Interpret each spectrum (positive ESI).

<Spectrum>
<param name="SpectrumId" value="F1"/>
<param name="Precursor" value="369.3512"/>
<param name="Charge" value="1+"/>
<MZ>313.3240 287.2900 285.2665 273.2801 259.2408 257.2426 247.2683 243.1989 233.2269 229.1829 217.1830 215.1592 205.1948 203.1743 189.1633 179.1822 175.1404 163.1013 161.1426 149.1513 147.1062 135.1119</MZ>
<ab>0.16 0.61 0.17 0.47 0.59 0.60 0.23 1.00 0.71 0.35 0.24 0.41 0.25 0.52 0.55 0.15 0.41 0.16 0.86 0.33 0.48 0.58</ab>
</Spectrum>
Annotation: Ion formula probably C27H45+. This scan alone may not settle the call. Some main peaks are unassigned, so the spectrum may be mixed. Eluted at 1720 s.

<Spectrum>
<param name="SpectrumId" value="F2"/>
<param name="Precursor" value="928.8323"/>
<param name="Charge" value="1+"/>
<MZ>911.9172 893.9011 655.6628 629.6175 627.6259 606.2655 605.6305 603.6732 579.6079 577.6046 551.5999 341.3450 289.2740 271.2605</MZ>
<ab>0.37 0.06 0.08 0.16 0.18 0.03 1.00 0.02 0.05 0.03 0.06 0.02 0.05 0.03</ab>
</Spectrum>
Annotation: Ion formula probably C59H110NO6+. Eluted at 1721 s.

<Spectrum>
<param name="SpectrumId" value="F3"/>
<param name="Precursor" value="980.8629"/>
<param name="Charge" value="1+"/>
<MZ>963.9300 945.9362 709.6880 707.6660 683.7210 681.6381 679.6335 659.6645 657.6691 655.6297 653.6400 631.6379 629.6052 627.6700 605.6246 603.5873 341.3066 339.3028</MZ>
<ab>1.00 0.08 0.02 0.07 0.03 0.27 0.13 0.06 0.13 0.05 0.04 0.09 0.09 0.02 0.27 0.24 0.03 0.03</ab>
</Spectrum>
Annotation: Ion formula probably C63H114NO6+. Eluted at 1721 s.

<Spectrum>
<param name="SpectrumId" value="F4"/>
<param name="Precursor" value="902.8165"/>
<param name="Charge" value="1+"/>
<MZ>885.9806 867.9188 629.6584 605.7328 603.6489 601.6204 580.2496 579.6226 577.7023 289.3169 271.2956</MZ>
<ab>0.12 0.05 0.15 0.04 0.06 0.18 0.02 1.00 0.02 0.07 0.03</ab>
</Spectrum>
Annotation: Ion formula probably C57H108NO6+. Some main peaks are unassigned, so the spectrum may be mixed. Eluted at 1721 s.

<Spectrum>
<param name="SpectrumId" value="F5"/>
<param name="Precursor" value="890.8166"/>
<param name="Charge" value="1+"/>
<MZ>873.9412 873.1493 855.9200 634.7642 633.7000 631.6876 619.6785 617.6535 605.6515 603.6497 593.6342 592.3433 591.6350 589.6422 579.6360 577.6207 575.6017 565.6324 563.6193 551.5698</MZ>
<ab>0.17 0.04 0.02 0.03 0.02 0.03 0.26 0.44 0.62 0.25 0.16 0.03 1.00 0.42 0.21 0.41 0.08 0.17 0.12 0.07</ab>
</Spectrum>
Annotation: Ion formula probably C56H108NO6+. This scan alone may not settle the call. Eluted at 1723 s.

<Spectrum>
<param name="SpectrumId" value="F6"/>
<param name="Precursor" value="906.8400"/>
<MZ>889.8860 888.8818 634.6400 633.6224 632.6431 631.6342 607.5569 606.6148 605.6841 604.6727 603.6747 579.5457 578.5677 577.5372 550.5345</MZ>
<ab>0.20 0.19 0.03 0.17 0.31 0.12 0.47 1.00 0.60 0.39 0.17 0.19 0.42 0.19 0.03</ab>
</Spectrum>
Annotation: Ion formula probably C57H110NO6+. The selected precursor is its M+2 isotope peak. Eluted at 1726 s.

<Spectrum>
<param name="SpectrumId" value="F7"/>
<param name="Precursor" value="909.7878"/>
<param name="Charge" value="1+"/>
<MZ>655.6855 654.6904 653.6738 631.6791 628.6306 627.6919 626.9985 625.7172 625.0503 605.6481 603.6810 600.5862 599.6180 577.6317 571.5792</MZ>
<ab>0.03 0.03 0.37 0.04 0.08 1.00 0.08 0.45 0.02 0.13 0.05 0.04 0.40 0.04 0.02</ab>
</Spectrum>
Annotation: Ion formula C57H106NaO6+; adduct and structure open. This scan alone may not settle the call. Eluted at 1726 s.

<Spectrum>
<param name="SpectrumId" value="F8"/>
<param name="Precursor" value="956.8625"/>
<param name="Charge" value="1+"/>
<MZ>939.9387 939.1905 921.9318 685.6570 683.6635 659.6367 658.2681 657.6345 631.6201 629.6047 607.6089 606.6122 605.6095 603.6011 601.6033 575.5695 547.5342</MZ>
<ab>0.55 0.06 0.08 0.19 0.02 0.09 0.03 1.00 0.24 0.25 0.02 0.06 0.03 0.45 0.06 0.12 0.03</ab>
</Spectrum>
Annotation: Ion formula probably C61H114NO6+. Eluted at 1729 s.

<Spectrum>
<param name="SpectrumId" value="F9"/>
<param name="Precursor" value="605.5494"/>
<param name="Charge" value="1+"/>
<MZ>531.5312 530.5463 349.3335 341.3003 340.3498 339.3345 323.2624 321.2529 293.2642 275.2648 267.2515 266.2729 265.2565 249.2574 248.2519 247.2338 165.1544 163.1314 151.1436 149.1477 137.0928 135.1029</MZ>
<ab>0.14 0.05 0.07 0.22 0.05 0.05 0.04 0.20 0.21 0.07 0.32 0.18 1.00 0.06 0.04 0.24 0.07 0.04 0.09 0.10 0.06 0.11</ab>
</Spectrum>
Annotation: Ion formula probably C39H73O4+. Some main peaks are unassigned, so the spectrum may be mixed. Eluted at 1731 s.

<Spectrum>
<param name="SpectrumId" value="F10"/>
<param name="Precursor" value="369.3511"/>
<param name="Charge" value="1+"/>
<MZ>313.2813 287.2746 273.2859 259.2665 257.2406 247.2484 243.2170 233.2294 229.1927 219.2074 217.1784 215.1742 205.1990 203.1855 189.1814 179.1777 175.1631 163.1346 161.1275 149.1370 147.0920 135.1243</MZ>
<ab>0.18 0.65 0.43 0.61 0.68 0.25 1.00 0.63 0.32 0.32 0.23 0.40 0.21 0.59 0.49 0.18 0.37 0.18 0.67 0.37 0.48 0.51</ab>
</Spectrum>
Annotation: Ion formula probably C27H45+. This scan alone may not settle the call. Some main peaks are unassigned, so the spectrum may be mixed. Eluted at 1731 s.

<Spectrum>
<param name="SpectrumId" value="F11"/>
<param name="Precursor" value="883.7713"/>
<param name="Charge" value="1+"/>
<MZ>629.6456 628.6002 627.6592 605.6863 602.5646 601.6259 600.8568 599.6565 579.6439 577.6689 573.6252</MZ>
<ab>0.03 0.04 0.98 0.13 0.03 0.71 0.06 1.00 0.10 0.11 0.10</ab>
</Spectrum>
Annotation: Ion formula C55H104NaO6+; adduct and structure open. This scan alone may not settle the call. Eluted at 1731 s.

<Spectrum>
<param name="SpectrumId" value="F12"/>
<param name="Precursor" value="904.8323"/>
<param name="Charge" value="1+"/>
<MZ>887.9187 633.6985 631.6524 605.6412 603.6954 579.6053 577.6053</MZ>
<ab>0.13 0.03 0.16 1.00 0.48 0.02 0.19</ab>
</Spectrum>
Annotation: Ion formula probably C57H110NO6+. Eluted at 1732 s.

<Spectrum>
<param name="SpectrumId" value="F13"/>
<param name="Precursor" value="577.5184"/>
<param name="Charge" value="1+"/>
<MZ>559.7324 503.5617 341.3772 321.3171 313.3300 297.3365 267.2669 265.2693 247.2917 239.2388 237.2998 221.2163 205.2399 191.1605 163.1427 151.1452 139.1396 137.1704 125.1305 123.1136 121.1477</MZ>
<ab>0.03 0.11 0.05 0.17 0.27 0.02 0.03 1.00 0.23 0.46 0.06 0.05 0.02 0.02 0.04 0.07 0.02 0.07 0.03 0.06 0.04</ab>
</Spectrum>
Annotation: Ion formula probably C37H69O4+. Eluted at 1733 s.

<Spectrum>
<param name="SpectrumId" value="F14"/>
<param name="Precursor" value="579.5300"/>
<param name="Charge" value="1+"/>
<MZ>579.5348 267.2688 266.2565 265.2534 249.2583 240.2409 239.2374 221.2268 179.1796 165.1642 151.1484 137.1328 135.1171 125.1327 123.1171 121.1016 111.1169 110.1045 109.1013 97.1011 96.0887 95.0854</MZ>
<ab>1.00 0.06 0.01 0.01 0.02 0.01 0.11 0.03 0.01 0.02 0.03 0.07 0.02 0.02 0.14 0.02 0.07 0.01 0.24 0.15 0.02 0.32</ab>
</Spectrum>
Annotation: Small ions: 165.1642 C12H21+, 151.1484 C11H19+, 137.1328 C10H17+, 135.1171 C10H15+, 125.1327 C9H17+, 123.1171 C9H15+, 111.1169 C8H15+, 109.1013 C8H13+, 97.1011 C7H13+, 95.0854 C7H11+. Eluted at 1733 s.

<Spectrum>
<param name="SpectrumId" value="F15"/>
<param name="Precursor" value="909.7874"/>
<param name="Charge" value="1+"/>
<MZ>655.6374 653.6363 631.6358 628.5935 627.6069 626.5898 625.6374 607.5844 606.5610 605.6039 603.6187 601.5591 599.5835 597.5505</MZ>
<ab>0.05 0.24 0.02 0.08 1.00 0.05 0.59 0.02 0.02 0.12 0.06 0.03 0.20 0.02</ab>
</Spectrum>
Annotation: C57H106NaO6+; most likely C57H106O6 as [M+Na]+. No structure assigned. Likely class: Glycerolipids. This scan alone may not settle the call. Eluted at 1735 s.
Peak formulas, by exact mass: 605.6039 = C44H77+

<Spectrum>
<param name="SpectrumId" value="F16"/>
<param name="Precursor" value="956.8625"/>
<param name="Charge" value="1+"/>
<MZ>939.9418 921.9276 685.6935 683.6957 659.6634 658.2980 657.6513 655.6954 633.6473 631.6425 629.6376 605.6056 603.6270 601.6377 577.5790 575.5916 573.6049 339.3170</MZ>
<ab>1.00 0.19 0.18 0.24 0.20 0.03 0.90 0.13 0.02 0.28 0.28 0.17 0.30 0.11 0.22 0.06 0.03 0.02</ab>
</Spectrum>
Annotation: Ion formula probably C61H114NO6+. This scan alone may not settle the call. Eluted at 1737 s.

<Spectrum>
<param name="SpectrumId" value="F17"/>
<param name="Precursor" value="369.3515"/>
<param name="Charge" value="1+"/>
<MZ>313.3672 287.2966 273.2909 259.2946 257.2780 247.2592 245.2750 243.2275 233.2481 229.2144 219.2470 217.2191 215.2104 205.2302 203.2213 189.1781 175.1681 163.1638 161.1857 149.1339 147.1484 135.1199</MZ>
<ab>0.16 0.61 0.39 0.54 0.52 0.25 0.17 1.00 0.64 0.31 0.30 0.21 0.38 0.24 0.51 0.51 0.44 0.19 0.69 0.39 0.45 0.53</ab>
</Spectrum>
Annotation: Ion formula C27H45+; adduct and structure open. This scan alone may not settle the call. Some main peaks are unassigned, so the spectrum may be mixed. Eluted at 1739 s.

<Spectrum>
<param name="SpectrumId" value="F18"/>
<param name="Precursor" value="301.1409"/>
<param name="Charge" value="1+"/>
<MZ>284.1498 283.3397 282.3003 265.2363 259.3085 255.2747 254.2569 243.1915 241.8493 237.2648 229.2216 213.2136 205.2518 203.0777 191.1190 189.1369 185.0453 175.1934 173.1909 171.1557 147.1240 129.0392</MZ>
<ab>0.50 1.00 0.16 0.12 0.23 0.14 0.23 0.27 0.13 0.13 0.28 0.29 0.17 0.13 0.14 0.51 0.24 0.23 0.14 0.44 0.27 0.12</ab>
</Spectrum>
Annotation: Ion formula C16H22NaO4+; adduct and structure open. This ion alone may not settle the call. Some main peaks are unassigned, so the spectrum may be mixed. Eluted at 1740 s.

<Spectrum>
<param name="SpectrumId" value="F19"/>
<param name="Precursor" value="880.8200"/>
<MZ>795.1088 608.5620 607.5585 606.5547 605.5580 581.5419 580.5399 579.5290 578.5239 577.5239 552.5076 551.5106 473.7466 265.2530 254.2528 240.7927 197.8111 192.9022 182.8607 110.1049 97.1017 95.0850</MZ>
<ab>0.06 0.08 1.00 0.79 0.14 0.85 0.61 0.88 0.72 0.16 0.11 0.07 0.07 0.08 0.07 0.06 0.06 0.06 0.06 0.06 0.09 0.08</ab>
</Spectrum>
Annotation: Ion formula probably C55H108NO6+. The selected precursor is its M+2 isotope peak. Eluted at 1740 s.

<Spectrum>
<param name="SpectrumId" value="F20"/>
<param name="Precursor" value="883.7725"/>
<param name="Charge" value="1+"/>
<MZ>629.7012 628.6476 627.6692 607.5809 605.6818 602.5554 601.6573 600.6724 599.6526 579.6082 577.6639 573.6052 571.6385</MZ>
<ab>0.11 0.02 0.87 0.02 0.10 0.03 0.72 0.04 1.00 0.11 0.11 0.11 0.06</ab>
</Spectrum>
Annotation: Ion formula C55H104NaO6+; adduct and structure open. This scan alone may not settle the call. Eluted at 1741 s.

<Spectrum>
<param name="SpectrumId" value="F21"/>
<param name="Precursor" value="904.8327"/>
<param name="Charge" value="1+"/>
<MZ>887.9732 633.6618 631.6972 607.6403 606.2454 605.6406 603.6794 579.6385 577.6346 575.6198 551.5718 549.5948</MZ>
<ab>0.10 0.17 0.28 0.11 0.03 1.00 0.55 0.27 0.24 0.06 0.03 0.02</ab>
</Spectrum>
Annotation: Ion formula probably C57H110NO6+. Eluted at 1742 s.

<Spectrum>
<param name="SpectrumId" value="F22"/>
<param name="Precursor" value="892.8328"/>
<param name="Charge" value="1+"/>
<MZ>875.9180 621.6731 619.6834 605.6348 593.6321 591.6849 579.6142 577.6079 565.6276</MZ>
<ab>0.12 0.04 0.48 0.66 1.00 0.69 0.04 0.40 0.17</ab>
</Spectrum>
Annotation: Ion formula probably C56H110NO6+. This scan alone may not settle the call. Eluted at 1743 s.

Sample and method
Species: Homo sapiens
Acquired on: LTQ Orbitrap Velos
Study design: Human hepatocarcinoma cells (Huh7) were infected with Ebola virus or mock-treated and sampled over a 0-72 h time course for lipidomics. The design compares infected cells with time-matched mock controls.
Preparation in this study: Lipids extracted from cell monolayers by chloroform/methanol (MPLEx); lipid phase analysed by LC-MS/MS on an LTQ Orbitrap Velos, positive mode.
Material: hepatocarcinoma cell line cells
Time: 24 h
Extract: chloroform/methanol lipid phase (MPLEx)
Treatment: Ebola virus infection
Method: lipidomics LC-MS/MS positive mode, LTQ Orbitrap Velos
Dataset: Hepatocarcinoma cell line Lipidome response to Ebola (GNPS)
Keywords: omics, lipidomics, Ebola
Repository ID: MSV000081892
